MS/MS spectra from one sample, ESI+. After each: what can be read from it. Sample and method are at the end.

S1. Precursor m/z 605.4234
57.070; 16 <C4H9+> | 58.042; 7 | 67.055; 8 <C5H7+> | 71.086; 15 <C5H11+> | 73.029; 47 <C3H5O2+> | 73.065; 11 <C4H9O+> | 80.055; 9 | 81.070; 11 <C6H9+> | 83.086; 8 <C6H11+> | 85.102; 10 <C6H13+> | 87.044; 28 <C4H7O2+> | 89.060; 105 <C4H9O2+> | 93.070; 8 <C7H9+> | 95.086; 10 <C7H11+> | 102.068; 14 | 103.039; 7 <C4H7O3+> | 131.086; 10 | 133.086; 41 | 133.102; 7 | 177.113; 14 | 323.258; 11 <C20H35O3+> | 605.425; 1000 <C30H62NaO10+ (precursor)>
Interpretation: [M+Na]+ of C30H62O10; probably Polidocanol, CCCCCCCCCCCCOCCOCCOCCOCCOCCOCCOCCOCCOCCO or a near isomer. This ion alone may not settle the call. Estimated probability 0.74. Retention time: 422 s.

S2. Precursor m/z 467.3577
57.070; 270 <C4H9+> | 71.086; 286 <C5H11+> | 73.029; 86 <C3H5O2+> | 73.065; 68 <C4H9O+> | 81.070; 79 <C6H9+> | 83.086; 57 <C6H11+> | 85.101; 292 <C6H13+> | 89.060; 1000 <C4H9O2+> | 93.070; 80 <C7H9+> | 95.086; 99 <C7H11+> | 107.086; 68 <C8H11+> | 109.101; 63 <C8H13+> | 121.101; 82 <C9H13+> | 133.086; 346 | 135.117; 76 <C10H15+> | 149.133; 82 <C11H17+> | 177.113; 85 | 205.195; 71 <C15H25+> | 227.201; 59 <C14H27O2+> | 228.204; 68 | 347.219; 112 | 407.240; 233
Interpretation: Tentatively CCCCCCCCCCOCCOCCOCCOCCOCCOCCOCCO or a related isomer (C24H50O8, [M+H]+). Class: Organooxygen compounds. Estimated probability 0.50. Retention time: 415 s.
Possible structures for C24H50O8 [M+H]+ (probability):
0.26 CCCCCCCCCCOCCOCCOCCOCCOCCOCCOCCO
0.74 none of these

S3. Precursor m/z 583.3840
67.055; 405 <C5H7+> | 81.070; 562 <C6H9+> | 89.060; 550 | 91.054; 188 <C7H7+> | 93.070; 348 <C7H9+> | 95.086; 585 <C7H11+> | 105.070; 250 <C8H9+> | 107.086; 315 <C8H11+> | 109.101; 368 <C8H13+> | 119.086; 290 <C9H11+> | 121.101; 416 <C9H13+> | 133.086; 190 | 133.101; 330 | 135.117; 412 <C10H15+> | 145.101; 190 <C11H13+> | 147.117; 278 <C11H15+> | 149.133; 202 <C11H17+> | 161.133; 258 <C12H17+> | 227.201; 414 <C14H27O2+> | 255.232; 1000 <C16H31O2+> | 256.236; 958 | 343.301; 247 <C24H39O+>
Interpretation: Ion formula probably C32H55O9+. Estimated probability 0.75. Retention time: 444 s.

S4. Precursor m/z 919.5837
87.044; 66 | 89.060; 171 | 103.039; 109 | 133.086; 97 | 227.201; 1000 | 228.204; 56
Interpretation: Low-mass fragments fit 103.039 C4H7O3+, 89.060 C4H9O2+, 87.044 C4H7O2+. Retention time: 400 s.

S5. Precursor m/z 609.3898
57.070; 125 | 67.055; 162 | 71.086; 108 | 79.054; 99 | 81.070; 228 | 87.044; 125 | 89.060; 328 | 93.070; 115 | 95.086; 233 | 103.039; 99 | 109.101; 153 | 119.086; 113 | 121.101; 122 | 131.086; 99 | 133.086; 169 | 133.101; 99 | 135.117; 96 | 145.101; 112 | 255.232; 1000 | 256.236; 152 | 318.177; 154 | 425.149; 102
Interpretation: Low-mass fragments fit 145.101 C11H13+, 135.117 C10H15+, 121.101 C9H13+, 119.086 C9H11+, 109.101 C8H13+, 103.039 C4H7O3+, 95.086 C7H11+, 93.070 C7H9+, 89.060 C4H9O2+, 87.044 C4H7O2+, 81.070 C6H9+, 79.054 C6H7+, 71.086 C5H11+, 67.055 C5H7+. Retention time: 449 s.

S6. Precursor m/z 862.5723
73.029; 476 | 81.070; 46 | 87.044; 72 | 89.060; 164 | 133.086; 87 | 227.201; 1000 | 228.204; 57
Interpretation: Low-mass fragments fit 89.060 C4H9O2+, 87.044 C4H7O2+, 73.029 C3H5O2+. Retention time: 425 s.

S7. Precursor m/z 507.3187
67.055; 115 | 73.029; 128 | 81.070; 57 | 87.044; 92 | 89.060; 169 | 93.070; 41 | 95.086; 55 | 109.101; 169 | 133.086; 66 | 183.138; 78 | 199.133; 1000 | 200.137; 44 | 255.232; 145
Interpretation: Low-mass fragments fit 109.101 C8H13+, 95.086 C7H11+, 89.060 C4H9O2+, 87.044 C4H7O2+, 81.070 C6H9+, 73.029 C3H5O2+, 67.055 C5H7+. Retention time: 457 s.

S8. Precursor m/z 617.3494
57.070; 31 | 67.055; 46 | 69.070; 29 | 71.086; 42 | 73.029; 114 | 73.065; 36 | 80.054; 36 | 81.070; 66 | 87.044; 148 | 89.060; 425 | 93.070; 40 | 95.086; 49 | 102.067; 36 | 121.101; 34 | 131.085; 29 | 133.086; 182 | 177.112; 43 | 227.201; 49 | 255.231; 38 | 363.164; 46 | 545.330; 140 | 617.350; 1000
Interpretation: Low-mass fragments fit 121.101 C9H13+, 95.086 C7H11+, 93.070 C7H9+, 89.060 C4H9O2+, 87.044 C4H7O2+, 81.070 C6H9+, 73.065 C4H9O+, 73.029 C3H5O2+, 71.086 C5H11+, 69.070 C5H9+, 67.055 C5H7+, 57.070 C4H9+. Retention time: 437 s.

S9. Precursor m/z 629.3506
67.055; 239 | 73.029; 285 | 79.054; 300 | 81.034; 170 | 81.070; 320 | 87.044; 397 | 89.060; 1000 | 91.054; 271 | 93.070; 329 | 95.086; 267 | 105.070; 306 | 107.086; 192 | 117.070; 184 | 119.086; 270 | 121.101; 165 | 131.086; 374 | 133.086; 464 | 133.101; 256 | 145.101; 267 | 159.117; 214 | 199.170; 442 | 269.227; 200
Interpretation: Low-mass fragments fit 159.117 C12H15+, 145.101 C11H13+, 121.101 C9H13+, 119.086 C9H11+, 117.070 C9H9+, 107.086 C8H11+, 105.070 C8H9+, 95.086 C7H11+, 93.070 C7H9+, 91.054 C7H7+, 89.060 C4H9O2+, 87.044 C4H7O2+, 81.070 C6H9+, 81.034 C5H5O+, 79.054 C6H7+, 73.029 C3H5O2+, 67.055 C5H7+. Tentative formulas, best first: C30H54NaO12+ (score 0.17, explains 100%). Retention time: 373 s.

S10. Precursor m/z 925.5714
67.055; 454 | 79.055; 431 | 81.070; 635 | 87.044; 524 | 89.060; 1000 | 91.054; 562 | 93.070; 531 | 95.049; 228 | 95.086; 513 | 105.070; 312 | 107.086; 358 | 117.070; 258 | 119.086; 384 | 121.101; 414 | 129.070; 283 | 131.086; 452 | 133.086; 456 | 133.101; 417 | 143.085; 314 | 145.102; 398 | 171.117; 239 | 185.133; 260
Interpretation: Low-mass fragments fit 171.117 C13H15+, 145.102 C11H13+, 143.085 C11H11+, 129.070 C10H9+, 121.101 C9H13+, 119.086 C9H11+, 117.070 C9H9+, 107.086 C8H11+, 105.070 C8H9+, 95.086 C7H11+, 95.049 C6H7O+, 93.070 C7H9+, 91.054 C7H7+, 89.060 C4H9O2+, 87.044 C4H7O2+, 81.070 C6H9+, 79.055 C6H7+, 67.055 C5H7+. Retention time: 450 s.

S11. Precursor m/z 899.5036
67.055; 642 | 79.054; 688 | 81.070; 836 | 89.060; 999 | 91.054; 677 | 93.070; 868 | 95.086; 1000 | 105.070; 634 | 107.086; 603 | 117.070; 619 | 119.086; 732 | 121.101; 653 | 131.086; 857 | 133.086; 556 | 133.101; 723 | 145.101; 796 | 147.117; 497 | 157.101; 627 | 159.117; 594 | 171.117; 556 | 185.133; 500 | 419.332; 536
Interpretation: Low-mass fragments fit 171.117 C13H15+, 159.117 C12H15+, 157.101 C12H13+, 147.117 C11H15+, 145.101 C11H13+, 121.101 C9H13+, 119.086 C9H11+, 117.070 C9H9+, 107.086 C8H11+, 105.070 C8H9+, 95.086 C7H11+, 93.070 C7H9+, 91.054 C7H7+, 89.060 C4H9O2+, 81.070 C6H9+, 79.054 C6H7+, 67.055 C5H7+. Retention time: 428 s.

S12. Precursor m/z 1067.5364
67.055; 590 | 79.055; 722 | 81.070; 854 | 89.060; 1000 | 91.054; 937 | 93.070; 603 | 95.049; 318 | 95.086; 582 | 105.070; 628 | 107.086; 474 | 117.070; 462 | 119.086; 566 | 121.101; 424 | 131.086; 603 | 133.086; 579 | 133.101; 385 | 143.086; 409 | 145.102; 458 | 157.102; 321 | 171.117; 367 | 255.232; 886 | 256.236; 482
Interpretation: Low-mass fragments fit 171.117 C13H15+, 157.102 C12H13+, 145.102 C11H13+, 143.086 C11H11+, 121.101 C9H13+, 119.086 C9H11+, 117.070 C9H9+, 107.086 C8H11+, 105.070 C8H9+, 95.086 C7H11+, 95.049 C6H7O+, 93.070 C7H9+, 91.054 C7H7+, 89.060 C4H9O2+, 81.070 C6H9+, 79.055 C6H7+, 67.055 C5H7+. Retention time: 432 s.

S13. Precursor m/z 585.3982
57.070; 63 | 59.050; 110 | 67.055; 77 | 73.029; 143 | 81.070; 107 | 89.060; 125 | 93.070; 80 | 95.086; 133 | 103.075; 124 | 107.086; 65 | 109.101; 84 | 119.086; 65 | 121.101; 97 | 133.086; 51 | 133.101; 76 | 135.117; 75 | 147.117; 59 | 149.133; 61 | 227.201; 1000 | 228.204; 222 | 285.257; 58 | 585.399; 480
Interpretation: Low-mass fragments fit 149.133 C11H17+, 147.117 C11H15+, 135.117 C10H15+, 121.101 C9H13+, 119.086 C9H11+, 109.101 C8H13+, 107.086 C8H11+, 103.075 C5H11O2+, 95.086 C7H11+, 93.070 C7H9+, 89.060 C4H9O2+, 81.070 C6H9+, 73.029 C3H5O2+, 67.055 C5H7+, 59.050 C3H7O+. Tentative formulas, best first: C32H57O9+ (score 0.17, explains 89%). Retention time: 437 s.

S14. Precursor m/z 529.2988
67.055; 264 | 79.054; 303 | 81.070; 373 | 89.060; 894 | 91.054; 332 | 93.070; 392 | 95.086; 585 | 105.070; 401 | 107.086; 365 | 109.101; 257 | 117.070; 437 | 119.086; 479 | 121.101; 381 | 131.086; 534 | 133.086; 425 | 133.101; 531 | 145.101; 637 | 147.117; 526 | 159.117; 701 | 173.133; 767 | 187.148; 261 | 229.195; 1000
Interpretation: Low-mass fragments fit 173.133 C13H17+, 159.117 C12H15+, 147.117 C11H15+, 145.101 C11H13+, 121.101 C9H13+, 119.086 C9H11+, 117.070 C9H9+, 109.101 C8H13+, 107.086 C8H11+, 105.070 C8H9+, 95.086 C7H11+, 93.070 C7H9+, 91.054 C7H7+, 89.060 C4H9O2+, 81.070 C6H9+, 79.054 C6H7+, 67.055 C5H7+. Retention time: 388 s.

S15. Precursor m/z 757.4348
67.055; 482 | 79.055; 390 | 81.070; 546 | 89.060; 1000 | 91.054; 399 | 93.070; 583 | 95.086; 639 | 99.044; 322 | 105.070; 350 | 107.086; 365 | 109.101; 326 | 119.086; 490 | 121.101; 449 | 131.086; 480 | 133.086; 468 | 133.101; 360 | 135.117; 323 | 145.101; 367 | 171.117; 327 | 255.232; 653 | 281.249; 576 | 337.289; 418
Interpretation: Low-mass fragments fit 171.117 C13H15+, 145.101 C11H13+, 135.117 C10H15+, 121.101 C9H13+, 119.086 C9H11+, 109.101 C8H13+, 107.086 C8H11+, 105.070 C8H9+, 99.044 C5H7O2+, 95.086 C7H11+, 93.070 C7H9+, 91.054 C7H7+, 89.060 C4H9O2+, 81.070 C6H9+, 79.055 C6H7+, 67.055 C5H7+. Tentative formulas, best first: C37H66NaO14+ (score 0.20, explains 94%); C39H65O14+ (score 0.11, explains 94%). Retention time: 453 s.

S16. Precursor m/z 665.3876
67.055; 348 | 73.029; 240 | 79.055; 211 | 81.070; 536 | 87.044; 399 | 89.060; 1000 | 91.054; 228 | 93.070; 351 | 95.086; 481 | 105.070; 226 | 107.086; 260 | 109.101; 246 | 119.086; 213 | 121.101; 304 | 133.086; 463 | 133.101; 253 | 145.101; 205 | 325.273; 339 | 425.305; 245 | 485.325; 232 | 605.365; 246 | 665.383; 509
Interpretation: Losses from the precursor: C6H12O6 to 485.325. Low-mass fragments fit 145.101 C11H13+, 121.101 C9H13+, 119.086 C9H11+, 109.101 C8H13+, 107.086 C8H11+, 105.070 C8H9+, 95.086 C7H11+, 93.070 C7H9+, 91.054 C7H7+, 89.060 C4H9O2+, 87.044 C4H7O2+, 81.070 C6H9+, 79.055 C6H7+, 73.029 C3H5O2+, 67.055 C5H7+. Tentative formulas, best first: C34H58NaO11+ (score 0.22, explains 91%). Retention time: 435 s.

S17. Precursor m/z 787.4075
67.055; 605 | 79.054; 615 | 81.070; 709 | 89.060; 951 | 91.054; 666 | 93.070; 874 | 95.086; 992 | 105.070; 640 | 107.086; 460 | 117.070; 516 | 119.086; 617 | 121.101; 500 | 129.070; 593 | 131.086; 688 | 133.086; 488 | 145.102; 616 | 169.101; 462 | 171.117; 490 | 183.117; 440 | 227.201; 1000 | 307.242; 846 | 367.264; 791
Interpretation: Low-mass fragments fit 171.117 C13H15+, 169.101 C13H13+, 145.102 C11H13+, 129.070 C10H9+, 121.101 C9H13+, 119.086 C9H11+, 117.070 C9H9+, 107.086 C8H11+, 105.070 C8H9+, 95.086 C7H11+, 93.070 C7H9+, 91.054 C7H7+, 89.060 C4H9O2+, 81.070 C6H9+, 79.054 C6H7+, 67.055 C5H7+. Retention time: 410 s.

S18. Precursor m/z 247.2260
57.070; 591 <C4H9+> | 71.086; 522 <C5H11+> | 85.101; 520 <C6H13+> | 89.060; 1000 | 107.070; 593 <C4H11O3+> | 124.087; 98 | 177.005; 81 | 203.021; 76
Interpretation: Tentatively 2-(2-decoxyethoxy)ethanol, CCCCCCCCCCOCCOCCO or a related isomer (C14H30O3, [M+H]+). Estimated probability 0.69. Retention time: 379 s.
Possible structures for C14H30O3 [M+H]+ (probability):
0.69 2-(2-decoxyethoxy)ethanol, CCCCCCCCCCOCCOCCO
0.31 none of these

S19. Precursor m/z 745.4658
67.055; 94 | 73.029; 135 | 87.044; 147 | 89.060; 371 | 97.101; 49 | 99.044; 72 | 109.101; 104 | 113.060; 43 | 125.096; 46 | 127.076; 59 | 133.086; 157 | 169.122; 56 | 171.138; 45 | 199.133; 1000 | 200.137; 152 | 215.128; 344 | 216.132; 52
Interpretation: Low-mass fragments fit 169.122 C10H17O2+, 127.076 C7H11O2+, 109.101 C8H13+, 99.044 C5H7O2+, 89.060 C4H9O2+, 87.044 C4H7O2+, 73.029 C3H5O2+, 67.055 C5H7+. Retention time: 454 s.

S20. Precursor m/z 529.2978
73.029; 39 <C3H5O2+> | 81.070; 23 <C6H9+> | 87.044; 44 <C4H7O2+> | 89.060; 109 <C4H9O2+> | 95.086; 30 <C7H11+> | 121.101; 18 <C9H13+> | 133.086; 54 | 227.200; 20 | 275.110; 163 <C10H20NaO7+> | 303.105; 40 <C11H20NaO8+> | 457.278; 418 <C22H42NaO8+ (C3H4O2 lost)> | 458.281; 29 | 529.296; 1000 <C25H46NaO10+ (precursor)>
Interpretation: Likely formula C25H46O10 ([M+Na]+, ion C25H46NaO10+). Estimated probability 0.81. Retention time: 441 s.

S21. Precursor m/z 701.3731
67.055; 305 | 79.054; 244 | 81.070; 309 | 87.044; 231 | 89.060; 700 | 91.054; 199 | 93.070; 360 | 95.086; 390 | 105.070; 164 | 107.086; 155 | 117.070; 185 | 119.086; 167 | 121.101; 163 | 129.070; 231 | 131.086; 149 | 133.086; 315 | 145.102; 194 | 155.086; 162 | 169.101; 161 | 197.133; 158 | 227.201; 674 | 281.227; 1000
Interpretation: Low-mass fragments fit 169.101 C13H13+, 155.086 C12H11+, 145.102 C11H13+, 129.070 C10H9+, 121.101 C9H13+, 119.086 C9H11+, 117.070 C9H9+, 107.086 C8H11+, 105.070 C8H9+, 95.086 C7H11+, 93.070 C7H9+, 91.054 C7H7+, 89.060 C4H9O2+, 87.044 C4H7O2+, 81.070 C6H9+, 79.054 C6H7+, 67.055 C5H7+. Tentative formulas, best first: C35H57O14+ (score 0.23, explains 100%). Retention time: 417 s.

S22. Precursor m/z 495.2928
57.070; 135 <C4H9+> | 67.055; 226 <C5H7+> | 69.070; 118 <C5H9+> | 71.086; 129 <C5H11+> | 81.070; 364 <C6H9+> | 87.044; 84 <C4H7O2+> | 89.060; 418 <C4H9O2+> | 93.070; 168 <C7H9+> | 95.086; 361 <C7H11+> | 107.086; 154 <C8H11+> | 109.101; 223 <C8H13+> | 121.101; 214 <C9H13+> | 123.117; 127 <C9H15+> | 133.086; 159 | 133.101; 98 | 135.117; 136 <C10H15+> | 149.133; 103 <C11H17+> | 227.201; 306 <C14H27O2+> | 315.229; 103 | 375.250; 483 <C21H36NaO4+> | 435.271; 605 | 495.291; 1000 <C25H44NaO8+ (precursor)>
Interpretation: Likely formula C25H44O8 ([M+Na]+, ion C25H44NaO8+). Estimated probability 0.93. Retention time: 432 s.

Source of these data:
Instrument: Q Exactive
Study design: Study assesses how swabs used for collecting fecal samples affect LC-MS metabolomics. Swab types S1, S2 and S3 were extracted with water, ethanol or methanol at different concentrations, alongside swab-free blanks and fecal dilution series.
This injection: run type: blank; method: C18 RP-UHPLC Q Exactive positive
Title: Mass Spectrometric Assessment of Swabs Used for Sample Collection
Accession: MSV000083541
